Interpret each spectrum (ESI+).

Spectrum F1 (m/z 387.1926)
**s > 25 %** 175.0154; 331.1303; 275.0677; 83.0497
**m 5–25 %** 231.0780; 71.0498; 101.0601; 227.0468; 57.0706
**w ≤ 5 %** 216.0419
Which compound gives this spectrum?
Ion formula probably C21H27N2O5+. Retention time: 1.7 min. CE 35.
Peaks:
57.0706 C4H9+
71.0498 C4H7O+
83.0497 C5H7O+
101.0601 C5H9O2+
227.0468 C12H7N2O3+
231.0780 C12H11N2O3+
275.0677 C13H11N2O5+
331.1303 C17H19N2O5+ (loss of C4H8)

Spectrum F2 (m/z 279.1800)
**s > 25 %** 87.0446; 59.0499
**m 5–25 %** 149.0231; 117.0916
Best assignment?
C13H27O6+; most likely C13H26O6 as [M+H]+. No structure assigned. Retention time: 1.8 min. CE 35.
Peaks:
59.0499 C3H7O+
87.0446 C4H7O2+
117.0916 C6H13O2+
Ranked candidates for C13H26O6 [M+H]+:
CC(O)COC(C)COC(C)COC(C)COC=O (in silico), p=0.11
CC(COC(C)COC(C)COC(C)CO)OC=O (in silico), p=0.03
not listed, p=0.86

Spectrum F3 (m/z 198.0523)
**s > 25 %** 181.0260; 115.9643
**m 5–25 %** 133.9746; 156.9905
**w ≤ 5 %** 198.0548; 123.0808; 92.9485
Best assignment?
Ion formula probably C5H13NO5P+. The call may need more than this one scan. Retention time: 2.2 min. CE 35.
Peaks:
181.0260 C5H10O5P+ (loss of NH3)
198.0548 C5H13NO5P+ precursor
Ranked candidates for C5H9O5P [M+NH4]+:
O=P12OCC(CO)(CO1)CO2, p=0.20
not listed, p=0.80

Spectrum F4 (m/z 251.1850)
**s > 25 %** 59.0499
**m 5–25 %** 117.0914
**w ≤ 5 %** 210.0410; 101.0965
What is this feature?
[M+H]+ of C12H26O5; best candidate, uncertain: Tetrapropylene glycol, CC(O)COC(C)COC(C)COC(C)CO. Likely class: Organooxygen compounds. Retention time: 1.8 min. CE 35.
Peaks:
59.0499 C3H7O+
101.0965 C6H13O+
117.0914 C6H13O2+
Ranked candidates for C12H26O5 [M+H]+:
Tetrapropylene glycol, CC(O)COC(C)COC(C)COC(C)CO, p=0.52
CC(O)COCC(C)OC(C)COCC(C)O, p=0.07
1-[2-[2-(2-hydroxypropoxy)propoxy]propoxy]propan-2-ol, CC(O)COCC(C)OCC(C)OCC(C)O, p=0.06
3-[3-[3-(3-hydroxypropoxy)propoxy]propoxy]propan-1-ol, OCCCOCCCOCCCOCCCO, p=0.04
not listed, p=0.31

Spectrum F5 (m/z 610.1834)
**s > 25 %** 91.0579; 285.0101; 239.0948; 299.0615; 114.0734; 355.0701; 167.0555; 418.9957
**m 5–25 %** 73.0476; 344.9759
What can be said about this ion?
Likely siloxane background ion. Retention time: 2.1 min. CE 35.

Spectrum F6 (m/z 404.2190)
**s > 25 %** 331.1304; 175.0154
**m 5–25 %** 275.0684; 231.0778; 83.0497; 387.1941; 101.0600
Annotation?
Likely metal adduct ion. Retention time: 1.7 min. CE 35.

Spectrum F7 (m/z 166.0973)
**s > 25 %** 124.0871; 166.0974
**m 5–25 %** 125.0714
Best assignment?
C8H12N3O+; most likely C8H11N3O as [M+H]+. No structure assigned. Retention time: 2.0 min. CE 35.
Peaks:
124.0871 C6H10N3+ (loss of C2H2O)
125.0714 C6H9N2O+ (loss of C2H3N)
166.0974 C8H12N3O+ precursor

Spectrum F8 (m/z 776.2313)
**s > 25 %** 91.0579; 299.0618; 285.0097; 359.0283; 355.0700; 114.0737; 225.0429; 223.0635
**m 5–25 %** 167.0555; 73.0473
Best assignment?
Likely siloxane background ion. Retention time: 1.7 min. CE 35.

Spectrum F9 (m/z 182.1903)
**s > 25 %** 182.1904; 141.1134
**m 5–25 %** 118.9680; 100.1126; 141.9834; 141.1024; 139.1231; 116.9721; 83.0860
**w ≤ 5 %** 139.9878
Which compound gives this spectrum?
Ion formula probably C12H24N+. The spectrum may be mixed. Retention time: 2.1 min. CE 35.

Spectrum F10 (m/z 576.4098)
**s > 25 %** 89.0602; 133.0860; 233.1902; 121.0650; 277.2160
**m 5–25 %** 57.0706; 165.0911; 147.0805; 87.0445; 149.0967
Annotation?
Likely Anapoe-X-114, CC(C)(C)CC(C)(C)c1ccc(OCCOCCOCCOCCOCCOCCOCCOCCO)cc1 (C30H54O9, [M+NH4]+). Likely class: Benzene and substituted derivatives. Retention time: 1.7 min. CE 35.
Peaks:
57.0706 C4H9+ (*C(C)(C)C)
87.0445 C4H7O2+
89.0602 C4H9O2+ (*CCOCCO)
121.0650 C8H9O+
133.0860 C6H13O3+ (*CCOCCOCCO)
147.0805 C10H11O+
149.0967 C10H13O+
165.0911 C10H13O2+
233.1902 C16H25O+ (*CCOc1ccc(C(C)(C)CC(C)(C)C)cc1)
277.2160 C18H29O2+ (*CCOCCOc1ccc(C(C)(C)CC(C)(C)C)cc1)
Ranked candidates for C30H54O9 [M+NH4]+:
Anapoe-X-114, CC(C)(C)CC(C)(C)c1ccc(OCCOCCOCCOCCOCCOCCOCCOCCO)cc1, p=0.71
not listed, p=0.29

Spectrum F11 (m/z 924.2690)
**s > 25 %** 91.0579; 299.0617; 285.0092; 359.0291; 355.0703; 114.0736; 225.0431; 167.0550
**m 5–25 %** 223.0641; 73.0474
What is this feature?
Likely siloxane background ion. Retention time: 2.1 min. CE 35.

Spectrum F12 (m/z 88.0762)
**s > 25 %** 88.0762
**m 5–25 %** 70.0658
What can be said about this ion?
Ion formula C4H10NO+; adduct and structure open. A better scan would help confirm this. Retention time: 1.9 min. CE 35.
Peaks:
70.0658 C4H8N+ (loss of H2O)
88.0762 C4H10NO+ precursor
Ranked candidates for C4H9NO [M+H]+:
2-(1-Aziridinyl)ethanol, OCCN1CC1, p=0.23
3-ethylaziridin-2-ol, CCC1NC1O, p=0.10
3-aminobut-3-en-2-ol, C=C(N)C(C)O, p=0.08
not listed, p=0.59

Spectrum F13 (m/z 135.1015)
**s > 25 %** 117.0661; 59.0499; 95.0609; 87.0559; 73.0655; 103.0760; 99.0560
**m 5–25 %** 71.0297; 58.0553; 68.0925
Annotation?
Ion formula probably C6H15O3+. Much of the strong signal is not assigned to this ion. Retention time: 2.0 min. CE 35.

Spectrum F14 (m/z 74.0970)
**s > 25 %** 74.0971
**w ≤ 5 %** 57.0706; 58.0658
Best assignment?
C4H12N+; most likely C4H11N as [M+H]+. No structure assigned. Retention time: 2.3 min. CE 35.
Peaks:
57.0706 C4H9+ (loss of NH3)
58.0658 C3H8N+ (loss of CH4)
74.0971 C4H12N+ precursor
Ranked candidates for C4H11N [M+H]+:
N-Butylamine, CCCCN, p=0.18
Diethylamine, CCNCC, p=0.17
Sec-Butylamine, CCC(C)N, p=0.14
Isobutylamine, CC(C)CN, p=0.03
N,N-Dimethylethylamine, CCN(C)C, p=0.03
not listed, p=0.45

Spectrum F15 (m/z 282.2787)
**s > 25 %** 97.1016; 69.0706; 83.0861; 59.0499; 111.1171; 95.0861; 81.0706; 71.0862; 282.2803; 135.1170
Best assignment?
C18H36NO+; most likely C18H35NO as [M+H]+. No structure assigned. A better scan would help confirm this. Retention time: 1.7 min. CE 35.
Peaks:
59.0499 C3H7O+
69.0706 C5H9+
71.0862 C5H11+
81.0706 C6H9+
83.0861 C6H11+
95.0861 C7H11+
97.1016 C7H13+
111.1171 C8H15+
135.1170 C10H15+
282.2803 C18H36NO+ precursor

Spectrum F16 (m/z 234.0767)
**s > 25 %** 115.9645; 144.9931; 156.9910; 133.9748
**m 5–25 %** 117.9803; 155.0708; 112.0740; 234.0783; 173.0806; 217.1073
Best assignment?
Ion formula C7H17NNaO4S+; adduct and structure open. Another ion of the same compound would help confirm this. Much of the strong signal is not assigned to this ion. Retention time: 2.0 min. CE 35.

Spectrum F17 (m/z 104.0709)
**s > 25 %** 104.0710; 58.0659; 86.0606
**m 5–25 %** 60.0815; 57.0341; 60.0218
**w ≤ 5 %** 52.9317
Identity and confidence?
Tentatively 3-aminoisobutanoic acid, CC(CN)C(=O)O or a related isomer (C4H9NO2, [M+H]+). Retention time: 2.1 min. CE 35.
Peaks:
57.0341 C3H5O+ (loss of CH5NO)
58.0659 C3H8N+ (loss of CH2O2)
60.0815 C3H10N+ (loss of CO2)
86.0606 C4H8NO+ (loss of H2O)
104.0710 C4H10NO2+ precursor
Ranked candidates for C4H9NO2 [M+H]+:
3-aminoisobutanoic acid, CC(CN)C(=O)O, p=0.34
not listed, p=0.66

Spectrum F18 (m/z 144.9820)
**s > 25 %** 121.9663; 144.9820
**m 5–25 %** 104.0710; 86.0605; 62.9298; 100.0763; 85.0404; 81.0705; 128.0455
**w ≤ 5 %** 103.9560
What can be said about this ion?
Likely inorganic or metal-containing ion. Retention time: 2.2 min. CE 35.

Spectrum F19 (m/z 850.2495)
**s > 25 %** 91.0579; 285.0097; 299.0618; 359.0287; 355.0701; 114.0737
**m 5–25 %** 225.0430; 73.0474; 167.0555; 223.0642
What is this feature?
Likely siloxane background ion. Retention time: 1.7 min. CE 35.

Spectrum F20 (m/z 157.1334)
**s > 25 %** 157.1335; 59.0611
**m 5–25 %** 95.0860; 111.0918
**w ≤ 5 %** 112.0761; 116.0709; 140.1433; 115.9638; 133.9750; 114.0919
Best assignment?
C8H17N2O+; most likely C8H16N2O as [M+H]+. No structure assigned. Retention time: 2.1 min. CE 35.
Peaks:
59.0611 C2H7N2+ (loss of C6H10O)
95.0860 C7H11+ (loss of CH6N2O)
111.0918 C6H11N2+ (loss of C2H6O)
112.0761 C6H10NO+ (loss of C2H7N)
114.0919 C6H12NO+ (loss of C2H5N)
157.1335 C8H17N2O+ precursor

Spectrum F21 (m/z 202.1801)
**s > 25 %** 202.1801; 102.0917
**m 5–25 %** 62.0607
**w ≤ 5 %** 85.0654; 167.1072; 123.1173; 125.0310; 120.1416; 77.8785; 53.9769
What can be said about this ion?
Tentatively 4-Hydroxy-1-(2-hydroxyethyl)-2,2,6,6-tetramethylpiperidine, CC1(C)CC(O)CC(C)(C)N1CCO or a related isomer (C11H23NO2, [M+H]+). Retention time: 2.1 min. CE 35.
Peaks:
62.0607 C2H8NO+
85.0654 C5H9O+
102.0917 C5H12NO+
123.1173 C9H15+ (loss of C2H9NO2)
202.1801 C11H24NO2+ precursor
Ranked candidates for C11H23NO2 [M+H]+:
4-Hydroxy-1-(2-hydroxyethyl)-2,2,6,6-tetramethylpiperidine, CC1(C)CC(O)CC(C)(C)N1CCO, p=0.39
1-(2-hydroxyethyl)-2,2,5,6-tetramethylpiperidin-4-ol, CC1C(O)CC(C)(C)N(CCO)C1C, p=0.04
1-(2-hydroxyethyl)-2,2,5,5-tetramethylpiperidin-4-ol, CC1(C)CN(CCO)C(C)(C)CC1O, p=0.04
not listed, p=0.53

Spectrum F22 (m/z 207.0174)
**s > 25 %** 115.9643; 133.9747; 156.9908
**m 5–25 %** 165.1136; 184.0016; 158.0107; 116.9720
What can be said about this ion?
Likely inorganic or metal-containing ion. Retention time: 2.3 min. CE 35.

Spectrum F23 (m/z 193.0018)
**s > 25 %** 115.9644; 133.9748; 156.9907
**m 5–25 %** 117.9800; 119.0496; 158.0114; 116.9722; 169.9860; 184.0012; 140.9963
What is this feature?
Likely inorganic or metal-containing ion. Retention time: 1.8 min. CE 35.

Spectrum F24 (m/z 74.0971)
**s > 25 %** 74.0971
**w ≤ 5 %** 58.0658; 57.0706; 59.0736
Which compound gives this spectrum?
Ion formula C4H12N+; adduct and structure open. Retention time: 1.9 min. CE 35.
Peaks:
57.0706 C4H9+ (loss of NH3)
58.0658 C3H8N+ (loss of CH4)
74.0971 C4H12N+ precursor
Ranked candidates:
Tetramethylammonium, C[N+](C)(C)C as [M]+, p=0.30
N,N-Dimethylethylamine, CCN(C)C as [M+H]+, p=0.09
not listed, p=0.61

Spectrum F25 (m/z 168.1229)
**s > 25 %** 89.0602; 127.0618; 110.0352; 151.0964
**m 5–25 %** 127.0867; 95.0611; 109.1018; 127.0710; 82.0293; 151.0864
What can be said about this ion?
C6H18NO4+; most likely C6H14O4 as [M+NH4]+. No structure assigned. Retention time: 2.4 min. CE 35.

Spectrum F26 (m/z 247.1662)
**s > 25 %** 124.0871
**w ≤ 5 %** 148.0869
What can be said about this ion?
Ion formula probably C12H19N6+. A better scan would help confirm this. Retention time: 2.0 min. CE 35.
Peaks:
124.0871 C6H10N3+
148.0869 C8H10N3+ (loss of C4H9N3)

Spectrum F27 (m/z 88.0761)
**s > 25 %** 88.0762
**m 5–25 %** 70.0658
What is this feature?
Ion formula C4H10NO+; adduct and structure open. A better scan would help confirm this. The spectrum may be mixed. Retention time: 2.3 min. CE 35.
Peaks:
70.0658 C4H8N+ (loss of H2O)
88.0762 C4H10NO+ precursor
Ranked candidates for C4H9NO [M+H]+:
2-(1-Aziridinyl)ethanol, OCCN1CC1, p=0.09
(1-methylaziridin-2-yl)methanol, CN1CC1CO, p=0.04
3-aminobut-3-en-2-ol, C=C(N)C(C)O, p=0.03
2-(methylamino)prop-2-en-1-ol, C=C(CO)NC, p=0.03
not listed, p=0.81

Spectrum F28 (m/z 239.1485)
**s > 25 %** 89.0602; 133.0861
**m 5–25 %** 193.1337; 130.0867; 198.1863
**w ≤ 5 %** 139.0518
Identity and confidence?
[M+H]+ of C10H22O6; best candidate, uncertain: pentaethylene glycol, OCCOCCOCCOCCOCCO. Retention time: 2.0 min. CE 35.
Peaks:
89.0602 C4H9O2+
133.0861 C6H13O3+
Ranked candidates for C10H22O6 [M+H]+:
pentaethylene glycol, OCCOCCOCCOCCOCCO, p=0.51
not listed, p=0.49

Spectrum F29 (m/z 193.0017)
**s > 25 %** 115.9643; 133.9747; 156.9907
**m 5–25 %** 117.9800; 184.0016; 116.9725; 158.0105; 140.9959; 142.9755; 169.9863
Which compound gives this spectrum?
Likely inorganic or metal-containing ion. Retention time: 2.3 min. CE 35.

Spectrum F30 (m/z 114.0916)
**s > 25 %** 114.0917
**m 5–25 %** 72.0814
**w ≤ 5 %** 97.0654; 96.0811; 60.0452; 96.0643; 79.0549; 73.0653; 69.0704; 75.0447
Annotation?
[M+H]+ of C6H11NO; best candidate, uncertain: Caprolactam, OC1=NCCCCC1. Retention time: 1.7 min. CE 35.
Peaks:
60.0452 C2H6NO+ (loss of C4H6)
69.0704 C5H9+ (loss of CH3NO)
72.0814 C4H10N+ (loss of C2H2O)
73.0653 C4H9O+ (loss of C2H3N)
79.0549 C6H7+ (loss of H2O + NH3)
96.0811 C6H10N+ (loss of H2O)
97.0654 C6H9O+ (loss of NH3)
114.0917 C6H12NO+ precursor
Ranked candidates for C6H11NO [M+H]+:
Caprolactam, OC1=NCCCCC1, p=0.57
4-iminohexan-2-one, CCC(=N)CC(C)=O, p=0.03
not listed, p=0.40

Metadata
Sample: a blank or control run
Repository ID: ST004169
